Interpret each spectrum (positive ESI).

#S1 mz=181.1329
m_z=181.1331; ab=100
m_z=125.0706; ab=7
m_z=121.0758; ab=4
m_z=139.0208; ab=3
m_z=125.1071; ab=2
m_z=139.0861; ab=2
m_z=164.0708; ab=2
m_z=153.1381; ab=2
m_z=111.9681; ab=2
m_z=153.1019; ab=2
Likely formula C10H16N2O ([M+H]+, ion C10H17N2O+). RT 2.2 min.
Assigned peaks: m/z 121.0758 C7H9N2+ | m/z 125.0706 C6H9N2O+ | m/z 125.1071 C7H13N2+ | m/z 139.0861 C7H11N2O+ | m/z 153.1019 C8H13N2O+ | m/z 153.1381 C9H17N2+ | m/z 181.1331 precursor

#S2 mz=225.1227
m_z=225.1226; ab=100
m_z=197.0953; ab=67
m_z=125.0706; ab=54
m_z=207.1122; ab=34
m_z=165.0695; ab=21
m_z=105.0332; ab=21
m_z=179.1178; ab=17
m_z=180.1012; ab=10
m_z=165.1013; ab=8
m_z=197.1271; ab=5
Likely formula C11H16N2O3 ([M+H]+, ion C11H17N2O3+). RT 2.3 min.
Assigned peaks: m/z 105.0332 C7H5O+ | m/z 125.0706 C6H9N2O+ | m/z 165.1013 C9H13N2O+ | m/z 179.1178 C10H15N2O+ | m/z 180.1012 C10H14NO2+ | m/z 197.1271 C10H17N2O2+ | m/z 207.1122 C11H15N2O2+ | m/z 225.1226 precursor

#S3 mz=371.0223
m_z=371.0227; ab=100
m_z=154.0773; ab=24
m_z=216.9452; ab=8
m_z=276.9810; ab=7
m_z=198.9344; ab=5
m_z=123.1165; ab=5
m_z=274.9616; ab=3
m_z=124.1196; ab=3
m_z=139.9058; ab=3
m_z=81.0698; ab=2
Reads as inorganic or metal-containing ion. RT 3.5 min.

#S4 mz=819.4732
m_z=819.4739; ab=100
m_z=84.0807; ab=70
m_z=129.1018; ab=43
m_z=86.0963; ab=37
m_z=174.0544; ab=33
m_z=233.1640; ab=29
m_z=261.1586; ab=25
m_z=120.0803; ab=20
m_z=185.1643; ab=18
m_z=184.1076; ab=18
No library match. No formula scored well. By mass alone: 129.1018 C6H13N2O+, 120.0803 C8H10N+, 86.0963 C5H12N+, 84.0807 C5H10N+. Possible markers: 120.0803 (phenylalanine immonium), 86.0963 (leucine or isoleucine immonium), 84.0807 (lysine or pipecolate immonium). RT 3.9 min.

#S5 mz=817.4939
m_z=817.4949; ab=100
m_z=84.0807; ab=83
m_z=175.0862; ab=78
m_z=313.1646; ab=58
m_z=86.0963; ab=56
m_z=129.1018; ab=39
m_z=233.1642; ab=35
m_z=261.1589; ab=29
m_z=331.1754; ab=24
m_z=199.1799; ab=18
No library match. No formula scored well. By mass alone: 129.1018 C6H13N2O+, 86.0963 C5H12N+, 84.0807 C5H10N+. Possible markers: 86.0963 (leucine or isoleucine immonium), 84.0807 (lysine or pipecolate immonium). RT 4.0 min.

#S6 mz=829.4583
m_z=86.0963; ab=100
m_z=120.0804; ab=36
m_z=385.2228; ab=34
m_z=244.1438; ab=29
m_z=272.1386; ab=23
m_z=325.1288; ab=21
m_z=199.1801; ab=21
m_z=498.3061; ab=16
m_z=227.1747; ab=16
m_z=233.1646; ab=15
Ion formula probably C44H61N8O8+. Class: Carboxylic acids and derivatives. RT 4.6 min.
Assigned peaks: m/z 86.0963 C5H12N+ | m/z 120.0804 C8H10N+ | m/z 199.1801 C11H23N2O+ | m/z 227.1747 C12H23N2O2+ | m/z 233.1646 C14H21N2O+ | m/z 244.1438 C14H18N3O+ | m/z 272.1386 C15H18N3O2+

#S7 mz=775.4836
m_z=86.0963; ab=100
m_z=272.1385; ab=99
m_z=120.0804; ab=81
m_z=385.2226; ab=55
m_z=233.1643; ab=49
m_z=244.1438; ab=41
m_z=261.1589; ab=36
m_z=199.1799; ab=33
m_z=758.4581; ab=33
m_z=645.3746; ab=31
Ion formula probably C42H63N8O6+. RT 5.2 min.
Assigned peaks: m/z 86.0963 C5H12N+ | m/z 120.0804 C8H10N+ | m/z 199.1799 C11H23N2O+ | m/z 233.1643 C14H21N2O+ | m/z 244.1438 C14H18N3O+ | m/z 261.1589 C15H21N2O2+ | m/z 272.1385 C15H18N3O2+ | m/z 385.2226 C21H29N4O3+ | m/z 645.3746 C36H49N6O5+ | m/z 758.4581 C42H60N7O6+

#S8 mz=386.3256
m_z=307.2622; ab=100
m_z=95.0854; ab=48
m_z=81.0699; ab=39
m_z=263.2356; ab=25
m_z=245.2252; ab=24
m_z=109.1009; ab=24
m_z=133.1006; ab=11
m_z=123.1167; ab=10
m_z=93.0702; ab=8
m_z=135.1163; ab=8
Likely formula C22H40O4 ([M+NH4]+, ion C22H44NO4+). Class: Fatty Acyls. RT 6.5 min.
Assigned peaks: m/z 81.0699 C6H9+ | m/z 93.0702 C7H9+ | m/z 95.0854 C7H11+ | m/z 109.1009 C8H13+ | m/z 123.1167 C9H15+ | m/z 133.1006 C10H13+ | m/z 135.1163 C10H15+ | m/z 307.2622 C20H35O2+
Possible structures for C22H40O4 [M+NH4]+ (probability): 2-(2-hydroxyethoxy)ethyl (9Z,12Z)-octadeca-9,12-dienoate, CCCCCC=CCC=CCCCCCCCC(=O)OCCOCCO 49% | none of these 51%

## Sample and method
Organism: Homo sapiens
Acquired on: Q Exactive
Clinical group: no disease reported
Material: tooth powder
Extract: methanol-water (1:1)
Method: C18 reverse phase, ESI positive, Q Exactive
Study: phase2 1000 teeth
Tags: Teeth, Stains
MassIVE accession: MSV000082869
